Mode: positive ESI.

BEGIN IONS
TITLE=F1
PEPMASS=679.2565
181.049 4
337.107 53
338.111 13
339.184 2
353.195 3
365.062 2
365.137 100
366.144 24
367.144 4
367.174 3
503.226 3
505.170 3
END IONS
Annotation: Tentative formulas, best first: C33H43O15+ (score 0.31, explains 100%); C31H44NaO15+ (score 0.13, explains 100%); C28H43N2O17+ (score 0.10, explains 100%). RT = 3.0 min

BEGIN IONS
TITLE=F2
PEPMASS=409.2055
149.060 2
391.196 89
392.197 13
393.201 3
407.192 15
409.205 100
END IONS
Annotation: Tentative formulas, best first: C23H26FN4O2+ (score 0.63, explains 92%). The first would be C23H25FN4O2 as [M+H]+. Neutral losses: H2O to 391.196. RT = 2.7 min

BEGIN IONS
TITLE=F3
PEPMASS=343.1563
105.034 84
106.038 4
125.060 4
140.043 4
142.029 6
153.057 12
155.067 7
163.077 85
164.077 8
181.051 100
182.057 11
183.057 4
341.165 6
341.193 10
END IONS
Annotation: Main product ions: 181.051 C9H9O4+, 163.077 C10H11O2+, 125.060 C7H9O2+, 105.034 C7H5O+. Tentative composition C20H23O5+. RT = 3.2 min.
Ranked candidates for C20H22O5 [M+H]+: Di(propylene glycol) dibenzoate, CC(COCC(C)OC(=O)c1ccccc1)OC(=O)c1ccccc1 0.13 | 2-(2-benzoyloxypropoxy)propyl benzoate, CC(COC(=O)c1ccccc1)OCC(C)OC(=O)c1ccccc1 0.07 | not listed 0.80

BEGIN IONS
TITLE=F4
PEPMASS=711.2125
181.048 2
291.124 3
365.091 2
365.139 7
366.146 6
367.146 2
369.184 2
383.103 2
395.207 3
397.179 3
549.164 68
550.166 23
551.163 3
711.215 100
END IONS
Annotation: Likely formula C30H40O18 ([M+Na]+, ion C30H40NaO18+). RT = 3.2 min

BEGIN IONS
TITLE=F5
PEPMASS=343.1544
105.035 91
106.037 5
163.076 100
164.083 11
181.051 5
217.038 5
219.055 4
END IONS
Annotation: Tentatively Di(propylene glycol) dibenzoate, CC(COCC(C)OC(=O)c1ccccc1)OC(=O)c1ccccc1 (C20H22O5, [M+H]+). RT = 1.9 min.
Ranked candidates for C20H22O5 [M+H]+: Di(propylene glycol) dibenzoate, CC(COCC(C)OC(=O)c1ccccc1)OC(=O)c1ccccc1 0.61 | 2-(2-benzoyloxypropoxy)propyl benzoate, CC(COC(=O)c1ccccc1)OCC(C)OC(=O)c1ccccc1 0.11 | 3-(3-benzoyloxypropoxy)propyl benzoate, O=C(OCCCOCCCOC(=O)c1ccccc1)c1ccccc1 0.10 | 2-(1-benzoyloxypropan-2-yloxy)propyl benzoate, CC(COC(=O)c1ccccc1)OC(C)COC(=O)c1ccccc1 0.09 | not listed 0.09

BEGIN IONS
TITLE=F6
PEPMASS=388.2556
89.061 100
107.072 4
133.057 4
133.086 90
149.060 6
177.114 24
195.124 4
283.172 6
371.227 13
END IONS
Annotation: Main product ions: 371.227 C16H35O9+, 177.114 C8H17O4+, 133.086 C6H13O3+, 89.061 C4H9O2+. Likely Octaethylene glycol, OCCOCCOCCOCCOCCOCCOCCOCCO (C16H34O9, [M+NH4]+). Likely class: Organooxygen compounds. RT = 2.8 min.
Ranked candidates for C16H34O9 [M+NH4]+: Octaethylene glycol, OCCOCCOCCOCCOCCOCCOCCOCCO 0.89 | not listed 0.11

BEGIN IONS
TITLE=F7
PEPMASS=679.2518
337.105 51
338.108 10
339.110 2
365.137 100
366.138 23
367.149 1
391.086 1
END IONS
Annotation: Tentative formulas, best first: C40H39O10+ (score 0.14, explains 100%). RT = 1.7 min

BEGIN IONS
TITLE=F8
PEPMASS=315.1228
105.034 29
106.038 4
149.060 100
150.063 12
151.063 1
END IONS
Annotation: Main product ions: 149.060 C9H9O2+, 105.034 C7H5O+. Tentatively Diethylene glycol dibenzoate, O=C(OCCOCCOC(=O)c1ccccc1)c1ccccc1 (C18H18O5, [M+H]+). RT = 0.0 min.
Ranked candidates for C18H18O5 [M+H]+: Diethylene glycol dibenzoate, O=C(OCCOCCOC(=O)c1ccccc1)c1ccccc1 0.56 | not listed 0.44

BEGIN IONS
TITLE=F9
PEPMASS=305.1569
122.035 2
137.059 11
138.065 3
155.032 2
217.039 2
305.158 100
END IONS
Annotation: Likely Hexaethylene glycol, OCCOCCOCCOCCOCCOCCO (C12H26O7, [M+Na]+). This ion alone may not settle the call. RT = 2.1 min

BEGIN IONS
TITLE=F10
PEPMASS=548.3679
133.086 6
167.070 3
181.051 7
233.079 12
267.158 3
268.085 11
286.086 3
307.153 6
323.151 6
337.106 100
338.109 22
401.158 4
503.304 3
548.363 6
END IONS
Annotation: Ion formula C24H54NO12+; adduct and structure open. This scan alone may not settle the call. Much of the strong signal is not assigned to this ion. RT = 3.2 min

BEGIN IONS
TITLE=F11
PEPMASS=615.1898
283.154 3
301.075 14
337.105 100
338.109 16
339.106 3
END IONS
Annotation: Tentative formulas, best first: C27H35O16+ (score 0.37, explains 100%). RT = 2.8 min

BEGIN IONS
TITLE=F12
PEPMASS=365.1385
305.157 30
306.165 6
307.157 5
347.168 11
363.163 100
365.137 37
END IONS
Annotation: Tentative composition C20H22NaO5+. This ion alone may not settle the call. Much of the strong signal is not assigned to this ion. RT = 2.7 min

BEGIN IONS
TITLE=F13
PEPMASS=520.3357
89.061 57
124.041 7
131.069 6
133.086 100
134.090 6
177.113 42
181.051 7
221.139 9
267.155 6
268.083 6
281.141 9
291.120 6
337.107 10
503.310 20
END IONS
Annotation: Assigned ions: 177.113 C8H17O4+, 133.086 C6H13O3+, 89.061 C4H9O2+. Likely undecaethylene glycol, OCCOCCOCCOCCOCCOCCOCCOCCOCCOCCOCCO (C22H46O12, [M+NH4]+). RT = 3.2 min.
Ranked candidates for C22H46O12 [M+NH4]+: undecaethylene glycol, OCCOCCOCCOCCOCCOCCOCCOCCOCCOCCOCCO 0.82 | not listed 0.18

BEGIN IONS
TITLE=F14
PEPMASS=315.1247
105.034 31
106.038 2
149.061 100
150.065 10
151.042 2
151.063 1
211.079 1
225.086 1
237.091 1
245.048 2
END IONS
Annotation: [M+H]+ of C18H18O5; probably Diethylene glycol dibenzoate, O=C(OCCOCCOC(=O)c1ccccc1)c1ccccc1 or a near isomer. RT = 3.2 min.
Ranked candidates for C18H18O5 [M+H]+: Diethylene glycol dibenzoate, O=C(OCCOCCOC(=O)c1ccccc1)c1ccccc1 0.48 | not listed 0.52

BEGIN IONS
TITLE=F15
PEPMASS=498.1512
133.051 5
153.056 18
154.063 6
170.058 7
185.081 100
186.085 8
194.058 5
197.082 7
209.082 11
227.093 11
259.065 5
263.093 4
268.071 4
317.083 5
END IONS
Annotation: Tentative composition C19H29N3NaO9S+. This ion alone may not settle the call. RT = 2.5 min

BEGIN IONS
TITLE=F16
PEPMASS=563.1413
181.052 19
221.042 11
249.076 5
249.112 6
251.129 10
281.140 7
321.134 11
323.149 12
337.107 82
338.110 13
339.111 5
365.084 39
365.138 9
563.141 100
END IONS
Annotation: Peaks explained: 281.140 C15H21O5+, 221.042 C9H10NaO5+. Tentatively COc1cc(C(=O)OCC2OC(OC(=O)c3cc(OC)c(O)c(OC)c3)C(O)C(O)C2O)cc(OC)c1O or a related isomer (C24H28O14, [M+Na]+). RT = 3.2 min.
Ranked candidates for C24H28O14 [M+Na]+: COc1cc(C(=O)OCC2OC(OC(=O)c3cc(OC)c(O)c(OC)c3)C(O)C(O)C2O)cc(OC)c1O 0.34 | COc1cc(C(=O)OCC2OC(Oc3c(OC)cc(C(=O)O)cc3OC)C(O)C(O)C2O)cc(OC)c1O 0.31 | not listed 0.35

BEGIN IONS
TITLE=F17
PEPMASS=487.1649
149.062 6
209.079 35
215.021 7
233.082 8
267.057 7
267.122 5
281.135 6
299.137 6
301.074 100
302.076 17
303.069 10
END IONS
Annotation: Tentative formulas, best first: C23H27N4O6S+ (score 0.08, explains 100%). RT = 2.7 min

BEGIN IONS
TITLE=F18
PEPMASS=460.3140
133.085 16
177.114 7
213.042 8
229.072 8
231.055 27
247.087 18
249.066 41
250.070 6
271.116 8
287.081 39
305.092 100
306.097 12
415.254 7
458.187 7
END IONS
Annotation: Tentative composition C20H46NO10+. This scan alone may not settle the call. Much of the strong signal is not assigned to this ion. RT = 3.0 min

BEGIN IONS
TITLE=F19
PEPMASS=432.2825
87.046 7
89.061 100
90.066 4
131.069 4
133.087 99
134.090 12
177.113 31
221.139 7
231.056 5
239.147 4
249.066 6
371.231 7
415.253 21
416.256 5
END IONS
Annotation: Main product ions: 415.253 C18H39O10+, 221.139 C10H21O5+, 177.113 C8H17O4+, 133.087 C6H13O3+, 89.061 C4H9O2+, 87.046 C4H7O2+. Likely Nonaethylene glycol, OCCOCCOCCOCCOCCOCCOCCOCCOCCO (C18H38O10, [M+NH4]+). RT = 3.0 min.
Ranked candidates for C18H38O10 [M+NH4]+: Nonaethylene glycol, OCCOCCOCCOCCOCCOCCOCCOCCOCCO 0.87 | not listed 0.13

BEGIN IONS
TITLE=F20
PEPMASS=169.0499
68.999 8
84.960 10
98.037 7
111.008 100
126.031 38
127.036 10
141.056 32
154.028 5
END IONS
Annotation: Peaks explained: 141.056 C7H9O3+, 111.008 C5H3O3+. Tentatively 2,6-Dimethoxyquinone, COC1=CC(=O)C=C(OC)C1=O (C8H8O4, [M+H]+). RT = 1.7 min.
Ranked candidates for C8H8O4 [M+H]+: 2,6-Dimethoxyquinone, COC1=CC(=O)C=C(OC)C1=O 0.60 | 2,5-Dimethoxy-1,4-benzoquinone, COC1=CC(=O)C(OC)=CC1=O 0.14 | 4,5-dimethoxycyclohexa-3,5-diene-1,2-dione, COC1=CC(=O)C(=O)C=C1OC 0.05 | 3,5-dimethoxycyclohexa-3,5-diene-1,2-dione, COC1=CC(=O)C(=O)C(OC)=C1 0.04 | not listed 0.17

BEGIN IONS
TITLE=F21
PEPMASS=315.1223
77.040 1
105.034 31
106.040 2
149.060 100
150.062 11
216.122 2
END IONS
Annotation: Main product ions: 149.060 C9H9O2+, 105.034 C7H5O+. Tentatively Diethylene glycol dibenzoate, O=C(OCCOCCOC(=O)c1ccccc1)c1ccccc1 (C18H18O5, [M+H]+). RT = 1.7 min.
Ranked candidates for C18H18O5 [M+H]+: Diethylene glycol dibenzoate, O=C(OCCOCCOC(=O)c1ccccc1)c1ccccc1 0.56 | not listed 0.44

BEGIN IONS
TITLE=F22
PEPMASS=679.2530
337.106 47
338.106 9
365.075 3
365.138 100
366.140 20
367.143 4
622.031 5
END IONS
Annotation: Tentative formulas, best first: C33H43O15+ (score 0.08, explains 93%). RT = 0.1 min

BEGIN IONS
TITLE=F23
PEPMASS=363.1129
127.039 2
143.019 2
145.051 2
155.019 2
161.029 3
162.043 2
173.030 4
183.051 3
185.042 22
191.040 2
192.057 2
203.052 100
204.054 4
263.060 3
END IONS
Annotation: Tentative formulas, best first: C16H19N4O4S+ (score 0.28, explains 100%). RT = 0.3 min

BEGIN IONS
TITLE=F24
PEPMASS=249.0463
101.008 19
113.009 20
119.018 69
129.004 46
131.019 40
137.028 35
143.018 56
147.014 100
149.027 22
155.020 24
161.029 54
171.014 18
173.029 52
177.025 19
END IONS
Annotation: Probably not a sample metabolite as such: calcium adduct ion, CaC11H14N2Cl+. RT = 0.2 min

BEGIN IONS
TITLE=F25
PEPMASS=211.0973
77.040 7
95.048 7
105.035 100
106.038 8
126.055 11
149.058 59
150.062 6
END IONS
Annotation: Fragment formulas: 149.058 C9H9O2+, 105.035 C7H5O+, 95.048 C6H7O+, 77.040 C6H5+. Likely 2-(2-Hydroxyethoxy)ethyl benzoate, O=C(OCCOCCO)c1ccccc1 (C11H14O4, [M+H]+). RT = 0.4 min.
Ranked candidates for C11H14O4 [M+H]+: 2-(2-Hydroxyethoxy)ethyl benzoate, O=C(OCCOCCO)c1ccccc1 0.75 | not listed 0.25

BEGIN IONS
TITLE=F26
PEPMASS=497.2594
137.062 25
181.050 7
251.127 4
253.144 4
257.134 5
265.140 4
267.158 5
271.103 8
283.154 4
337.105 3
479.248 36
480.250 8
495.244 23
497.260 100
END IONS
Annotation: Tentative formulas, best first: C23H37N4O8+ (score 0.25, explains 87%); C21H38N4NaO8+ (score 0.17, explains 91%); C27H37N4O3S+ (score 0.09, explains 91%). Neutral losses: H2O to 479.248. RT = 3.0 min

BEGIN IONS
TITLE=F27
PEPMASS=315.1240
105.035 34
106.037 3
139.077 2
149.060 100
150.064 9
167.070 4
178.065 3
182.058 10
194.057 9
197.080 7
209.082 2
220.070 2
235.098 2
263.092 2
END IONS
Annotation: Peaks explained: 197.080 C10H13O4+, 149.060 C9H9O2+, 105.035 C7H5O+. Tentatively Diethylene glycol dibenzoate, O=C(OCCOCCOC(=O)c1ccccc1)c1ccccc1 (C18H18O5, [M+H]+). RT = 2.6 min.
Ranked candidates for C18H18O5 [M+H]+: Diethylene glycol dibenzoate, O=C(OCCOCCOC(=O)c1ccccc1)c1ccccc1 0.54 | not listed 0.46

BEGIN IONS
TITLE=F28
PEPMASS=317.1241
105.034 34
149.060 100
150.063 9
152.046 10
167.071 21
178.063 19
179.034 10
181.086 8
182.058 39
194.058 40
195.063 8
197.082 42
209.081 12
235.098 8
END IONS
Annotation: Tentatively Diethylene glycol dibenzoate, O=C(OCCOCCOC(=O)c1ccccc1)c1ccccc1 (C18H18O5, [M+H]+). What was isolated is the M+2 isotope of that ion. RT = 2.5 min

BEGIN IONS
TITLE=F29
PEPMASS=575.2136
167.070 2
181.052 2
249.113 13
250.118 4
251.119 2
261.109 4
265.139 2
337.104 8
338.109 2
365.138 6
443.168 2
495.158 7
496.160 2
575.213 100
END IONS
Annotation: [M+Na]+ of C27H36O12; probably Lyoniside, COc1cc(C2c3c(cc(OC)c(O)c3OC)CC(CO)C2COC2OCC(O)C(O)C2O)cc(OC)c1O or a near isomer. This scan alone may not settle the call. RT = 3.3 min.
Ranked candidates for C27H36O12 [M+Na]+: Lyoniside, COc1cc(C2c3c(cc(OC)c(O)c3OC)CC(CO)C2COC2OCC(O)C(O)C2O)cc(OC)c1O 0.35 | not listed 0.65

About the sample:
Organism: Homo sapiens
MS platform: maXis
Preparation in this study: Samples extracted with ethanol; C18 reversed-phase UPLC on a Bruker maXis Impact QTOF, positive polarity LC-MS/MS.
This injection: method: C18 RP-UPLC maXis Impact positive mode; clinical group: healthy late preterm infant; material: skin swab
